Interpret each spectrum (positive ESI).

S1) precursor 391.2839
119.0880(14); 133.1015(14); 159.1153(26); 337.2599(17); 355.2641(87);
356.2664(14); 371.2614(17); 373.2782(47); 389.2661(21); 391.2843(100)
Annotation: Composition C24H39O4+; not identified further. tR 341 s.

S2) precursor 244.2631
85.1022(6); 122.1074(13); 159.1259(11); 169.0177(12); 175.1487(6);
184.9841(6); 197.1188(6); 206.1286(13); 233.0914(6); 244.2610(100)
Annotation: Ion formula probably C15H34NO+. tR 341 s.

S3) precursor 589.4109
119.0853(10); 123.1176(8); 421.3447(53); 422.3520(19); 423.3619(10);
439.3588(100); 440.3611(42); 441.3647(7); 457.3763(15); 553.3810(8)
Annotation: Ion C35H57O7+, likely [M+H]+ of C35H56O7; structure open. tR 342 s.
Peak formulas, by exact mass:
- 119.0853 = C9H11+
- 123.1176 = C9H15+
- 421.3447 = C30H45O+
- 423.3619 = C30H47O+
- 439.3588 = C30H47O2+

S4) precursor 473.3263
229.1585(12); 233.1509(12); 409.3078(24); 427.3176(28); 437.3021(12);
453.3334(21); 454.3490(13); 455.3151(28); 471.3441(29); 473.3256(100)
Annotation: Composition C29H45O5+; not identified further. tR 343 s.
Peak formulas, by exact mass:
- 229.1585 = C16H21O+
- 409.3078 = C28H41O2+
- 427.3176 = C28H43O3+
- 437.3021 = C29H41O3+
- 455.3151 = C29H43O4+
- 473.3256 = C29H45O5+ (precursor)

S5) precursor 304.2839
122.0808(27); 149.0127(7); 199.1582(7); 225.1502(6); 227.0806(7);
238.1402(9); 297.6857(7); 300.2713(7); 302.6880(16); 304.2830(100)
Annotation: Ion formula probably C17H38NO3+. This scan alone may not settle the call. tR 345 s.

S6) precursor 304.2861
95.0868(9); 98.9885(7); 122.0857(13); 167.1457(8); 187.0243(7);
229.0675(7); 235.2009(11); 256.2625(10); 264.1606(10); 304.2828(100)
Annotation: Composition C17H38NO3+; not identified further. This scan alone may not settle the call. tR 346 s.

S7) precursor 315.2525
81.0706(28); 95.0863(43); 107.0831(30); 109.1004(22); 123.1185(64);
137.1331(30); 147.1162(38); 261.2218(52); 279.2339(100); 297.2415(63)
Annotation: Composition C18H35O4+; not identified further. tR 347 s.

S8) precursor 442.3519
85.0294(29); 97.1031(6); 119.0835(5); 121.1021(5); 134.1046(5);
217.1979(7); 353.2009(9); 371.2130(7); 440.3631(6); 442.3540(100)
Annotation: Ion formula probably C25H48NO5+. tR 348 s.

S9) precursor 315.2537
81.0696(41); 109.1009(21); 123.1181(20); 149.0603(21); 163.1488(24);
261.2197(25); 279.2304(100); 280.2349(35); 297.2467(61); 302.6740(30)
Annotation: Composition C18H35O4+; not identified further. tR 349 s.

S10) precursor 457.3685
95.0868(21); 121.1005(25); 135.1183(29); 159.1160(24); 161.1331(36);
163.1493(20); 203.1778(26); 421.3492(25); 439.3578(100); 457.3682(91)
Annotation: Ion C30H49O3+, likely [M+H]+ of C30H48O3; structure open. tR 349 s.
Peak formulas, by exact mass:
- 121.1005 = C9H13+
- 159.1160 = C12H15+
- 161.1331 = C12H17+
- 203.1778 = C15H23+
- 421.3492 = C30H45O+
- 439.3578 = C30H47O2+
- 457.3682 = C30H49O3+ (precursor)

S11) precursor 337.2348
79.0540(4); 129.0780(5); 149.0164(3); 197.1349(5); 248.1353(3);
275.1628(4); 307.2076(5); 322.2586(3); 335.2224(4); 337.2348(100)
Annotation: Composition C18H34NaO4+; not identified further. Another ion of the same compound would help confirm this. tR 350 s.

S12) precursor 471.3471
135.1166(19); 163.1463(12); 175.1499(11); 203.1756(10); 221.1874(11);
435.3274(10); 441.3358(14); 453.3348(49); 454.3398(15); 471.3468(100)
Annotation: Ion C30H47O4+, likely [M+H]+ of C30H46O4; structure open. tR 350 s.
Peak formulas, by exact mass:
- 135.1166 = C10H15+
- 435.3274 = C30H43O2+
- 441.3358 = C29H45O3+
- 453.3348 = C30H45O3+
- 471.3468 = C30H47O4+ (precursor)
Structure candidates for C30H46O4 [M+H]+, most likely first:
- enoxolone, CC1(C(=O)O)CCC2(C)CCC3(C)C(=CC(=O)C4C5(C)CCC(O)C(C)(C)C5CCC43C)C2C1 (0.44)
- CC1(C=O)CCC23COC4(CCC5C6(C)CCC(O)C(C)(C)C6CCC5(C)C4(C)CC2=O)C3C1 (0.04)
- other (0.52)

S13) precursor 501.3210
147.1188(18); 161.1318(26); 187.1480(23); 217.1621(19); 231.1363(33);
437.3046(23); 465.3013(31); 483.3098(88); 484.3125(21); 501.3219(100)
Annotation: Composition C30H45O6+; not identified further. tR 351 s.

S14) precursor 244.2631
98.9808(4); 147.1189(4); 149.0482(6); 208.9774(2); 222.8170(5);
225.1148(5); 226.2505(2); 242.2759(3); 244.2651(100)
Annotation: Ion formula probably C15H34NO+. tR 352 s.

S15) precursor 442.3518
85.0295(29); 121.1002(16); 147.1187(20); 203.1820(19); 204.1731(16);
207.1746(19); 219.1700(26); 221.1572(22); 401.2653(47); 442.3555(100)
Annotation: Ion formula probably C25H48NO5+. This scan alone may not settle the call. Some main peaks are unassigned, so the spectrum may be mixed. tR 352 s.

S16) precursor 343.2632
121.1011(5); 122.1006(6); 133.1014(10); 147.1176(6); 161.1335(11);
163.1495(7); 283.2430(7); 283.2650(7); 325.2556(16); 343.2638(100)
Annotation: Composition C23H35O2+; not identified further. tR 353 s.

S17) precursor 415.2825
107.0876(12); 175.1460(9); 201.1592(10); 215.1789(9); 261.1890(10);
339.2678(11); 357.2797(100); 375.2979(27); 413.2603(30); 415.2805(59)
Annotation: [M+Na]+ of C24H40O4; a weak lead is Deoxycholic acid, CC(CCC(=O)O)C1CCC2C3CCC4CC(O)CCC4(C)C3CC(O)C12C or something close to it. tR 353 s.
Peak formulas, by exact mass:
- 215.1789 = C16H23+
- 357.2797 = C24H37O2+
- 415.2805 = C24H40NaO4+ (precursor)
Structure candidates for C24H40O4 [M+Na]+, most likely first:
- Deoxycholic acid, CC(CCC(=O)O)C1CCC2C3CCC4CC(O)CCC4(C)C3CC(O)C12C (0.10)
- ChenoDeoxyCholic acid, CC(CCC(=O)O)C1CCC2C3C(O)CC4CC(O)CCC4(C)C3CCC12C (0.03)
- other (0.87)

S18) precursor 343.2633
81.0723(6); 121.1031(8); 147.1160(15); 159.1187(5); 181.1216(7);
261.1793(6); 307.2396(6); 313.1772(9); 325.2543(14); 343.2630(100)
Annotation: Composition C23H35O2+; not identified further. tR 354 s.

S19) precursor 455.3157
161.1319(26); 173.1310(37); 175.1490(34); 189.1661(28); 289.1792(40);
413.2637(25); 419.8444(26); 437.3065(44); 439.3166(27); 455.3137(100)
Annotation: Composition C29H43O4+; not identified further. tR 354 s.

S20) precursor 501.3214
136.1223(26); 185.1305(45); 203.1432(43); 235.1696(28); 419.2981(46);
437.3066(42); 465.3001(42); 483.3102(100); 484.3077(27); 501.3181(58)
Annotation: Ion C30H45O6+, likely [M+H]+ of C30H44O6; structure open. tR 354 s.
Peak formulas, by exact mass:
- 185.1305 = C14H17+
- 203.1432 = C14H19O+
- 235.1696 = C15H23O2+
- 437.3066 = C29H41O3+
- 465.3001 = C30H41O4+
- 483.3102 = C30H43O5+
- 501.3181 = C30H45O6+ (precursor)
Structure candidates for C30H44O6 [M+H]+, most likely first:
- 3,19-Dihydroxy-6,23-dioxo-12-ursen-28-oic acid, CC1CCC2(C(=O)O)CCC3(C)C(=CCC4C5(C)CCC(O)C(C)(C=O)C5C(=O)CC43C)C2C1(C)O (0.15)
- other (0.85)

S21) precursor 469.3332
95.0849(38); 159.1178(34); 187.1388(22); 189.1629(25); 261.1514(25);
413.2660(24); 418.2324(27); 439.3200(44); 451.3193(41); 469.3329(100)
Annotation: Ion formula probably C30H45O4+. tR 354 s.

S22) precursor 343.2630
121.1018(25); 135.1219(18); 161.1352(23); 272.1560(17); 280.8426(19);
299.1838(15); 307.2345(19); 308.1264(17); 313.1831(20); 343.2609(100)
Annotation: Ion formula probably C23H35O2+. Some main peaks are unassigned, so the spectrum may be mixed. tR 355 s.

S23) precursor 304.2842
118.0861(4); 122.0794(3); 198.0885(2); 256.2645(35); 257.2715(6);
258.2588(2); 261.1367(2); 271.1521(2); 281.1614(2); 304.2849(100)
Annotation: Ion formula probably C17H38NO3+. tR 356 s.
Peak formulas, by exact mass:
- 118.0861 = C5H12NO2+
- 256.2645 = C16H34NO+
- 304.2849 = C17H38NO3+ (precursor)

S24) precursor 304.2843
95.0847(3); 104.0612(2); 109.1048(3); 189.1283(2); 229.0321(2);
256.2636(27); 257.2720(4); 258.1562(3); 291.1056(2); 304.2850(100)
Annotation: Ion formula probably C17H38NO3+. tR 357 s.
Peak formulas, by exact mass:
- 95.0847 = C7H11+
- 256.2636 = C16H34NO+
- 304.2850 = C17H38NO3+ (precursor)

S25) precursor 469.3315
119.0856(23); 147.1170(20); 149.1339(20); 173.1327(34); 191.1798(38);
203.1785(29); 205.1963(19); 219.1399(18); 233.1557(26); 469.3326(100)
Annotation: Composition C30H45O4+; not identified further. tR 358 s.

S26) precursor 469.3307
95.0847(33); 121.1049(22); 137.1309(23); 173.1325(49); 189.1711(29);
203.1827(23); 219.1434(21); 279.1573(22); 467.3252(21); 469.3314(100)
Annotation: Ion formula probably C30H45O4+. Some main peaks are unassigned, so the spectrum may be mixed. tR 360 s.

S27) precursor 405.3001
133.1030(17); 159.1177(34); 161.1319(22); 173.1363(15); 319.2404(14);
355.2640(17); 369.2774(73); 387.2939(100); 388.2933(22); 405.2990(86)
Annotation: Ion C25H41O4+, likely [M+H]+ of C25H40O4; structure open. tR 367 s.
Peak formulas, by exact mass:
- 159.1177 = C12H15+
- 161.1319 = C12H17+
- 319.2404 = C24H31+
- 355.2640 = C24H35O2+
- 369.2774 = C25H37O2+

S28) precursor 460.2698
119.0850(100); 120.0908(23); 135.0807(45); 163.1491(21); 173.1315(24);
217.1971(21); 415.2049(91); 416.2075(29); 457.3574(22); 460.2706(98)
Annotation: Small ions: 163.1491 C12H19+, 119.0850 C9H11+. No formula scored well. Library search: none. tR 368 s.

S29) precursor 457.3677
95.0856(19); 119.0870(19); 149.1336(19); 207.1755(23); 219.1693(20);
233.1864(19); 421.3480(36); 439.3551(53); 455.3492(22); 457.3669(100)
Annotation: Composition C30H49O3+; not identified further. tR 370 s.

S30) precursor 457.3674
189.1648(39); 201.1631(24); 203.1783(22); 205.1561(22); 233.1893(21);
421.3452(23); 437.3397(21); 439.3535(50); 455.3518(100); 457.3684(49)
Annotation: Composition C30H49O3+; not identified further. tR 373 s.
Peak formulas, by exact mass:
- 189.1648 = C14H21+
- 201.1631 = C15H21+
- 203.1783 = C15H23+
- 233.1893 = C16H25O+
- 421.3452 = C30H45O+
- 439.3535 = C30H47O2+
- 457.3684 = C30H49O3+ (precursor)

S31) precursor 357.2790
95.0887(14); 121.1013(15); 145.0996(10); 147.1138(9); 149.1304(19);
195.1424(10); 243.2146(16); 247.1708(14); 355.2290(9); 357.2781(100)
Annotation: Composition C24H37O2+; not identified further. This scan alone may not settle the call. tR 378 s.

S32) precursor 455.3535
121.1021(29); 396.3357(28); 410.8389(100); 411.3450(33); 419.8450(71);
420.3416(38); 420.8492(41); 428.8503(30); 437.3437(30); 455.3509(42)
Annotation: Ion formula probably C30H47O3+. Some main peaks are unassigned, so the spectrum may be mixed. tR 379 s.

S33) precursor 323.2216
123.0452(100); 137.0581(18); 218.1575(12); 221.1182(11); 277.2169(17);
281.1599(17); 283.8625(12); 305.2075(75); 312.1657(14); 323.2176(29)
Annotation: Composition C19H31O4+; not identified further. This scan alone may not settle the call. tR 380 s.

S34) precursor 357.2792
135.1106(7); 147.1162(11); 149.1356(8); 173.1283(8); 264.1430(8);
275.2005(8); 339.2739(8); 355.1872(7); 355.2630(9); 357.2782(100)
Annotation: Ion formula probably C24H37O2+. tR 381 s.

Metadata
Organism: Mus musculus
Acquired on: maXis
Preparation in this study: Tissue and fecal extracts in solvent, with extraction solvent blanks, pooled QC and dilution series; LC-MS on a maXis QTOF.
Run details: material: cecum
Title: CalTech murine model autism study
Keywords: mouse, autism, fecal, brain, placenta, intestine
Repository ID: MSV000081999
